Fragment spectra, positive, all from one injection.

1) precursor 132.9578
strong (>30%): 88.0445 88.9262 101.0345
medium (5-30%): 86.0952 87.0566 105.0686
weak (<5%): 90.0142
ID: Reads as inorganic or metal-containing ion. A better scan would help confirm this. tR 9.9 min.

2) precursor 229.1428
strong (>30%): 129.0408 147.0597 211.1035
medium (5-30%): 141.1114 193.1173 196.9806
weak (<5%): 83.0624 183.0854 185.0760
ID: Ion formula C12H21O4+; adduct and structure open. A better scan would help confirm this. Some main peaks are unassigned, so the spectrum may be mixed. tR 9.9 min.

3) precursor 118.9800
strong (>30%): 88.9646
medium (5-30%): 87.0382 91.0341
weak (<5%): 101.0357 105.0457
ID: Reads as inorganic or metal-containing ion. tR 9.9 min.

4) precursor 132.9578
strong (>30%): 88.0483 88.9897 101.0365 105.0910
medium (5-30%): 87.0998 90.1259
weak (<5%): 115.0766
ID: Reads as inorganic or metal-containing ion. A better scan would help confirm this. tR 9.9 min.

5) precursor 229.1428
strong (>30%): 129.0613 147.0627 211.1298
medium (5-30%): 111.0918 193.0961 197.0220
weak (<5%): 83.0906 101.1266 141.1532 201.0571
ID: Best ion formula, uncertain: C12H21O4+. A better scan would help confirm this. tR 9.9 min.

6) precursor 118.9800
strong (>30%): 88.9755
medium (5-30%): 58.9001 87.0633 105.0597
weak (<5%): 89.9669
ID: Reads as inorganic or metal-containing ion. tR 9.9 min.

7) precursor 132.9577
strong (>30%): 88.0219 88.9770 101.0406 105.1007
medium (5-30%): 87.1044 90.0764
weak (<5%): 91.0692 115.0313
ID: Reads as inorganic or metal-containing ion. A better scan would help confirm this. tR 9.9 min.

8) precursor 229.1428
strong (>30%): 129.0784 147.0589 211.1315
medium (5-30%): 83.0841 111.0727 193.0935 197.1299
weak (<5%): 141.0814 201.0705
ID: C12H21O4+; most likely C12H20O4 as [M+H]+. No structure assigned. tR 9.9 min.
Fragment ions: 83.0841 = C6H11+; 211.1315 = C12H19O3+ loss of H2O

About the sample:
Species: Homo sapiens
Mass spectrometer: LTQ Orbitrap Velos (Thermo Scientific)
Preparation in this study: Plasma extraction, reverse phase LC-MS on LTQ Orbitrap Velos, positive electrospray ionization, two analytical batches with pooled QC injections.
Material: maternal plasma
Data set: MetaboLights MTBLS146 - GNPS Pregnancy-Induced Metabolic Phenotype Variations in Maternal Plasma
Keywords: Homo sapiens
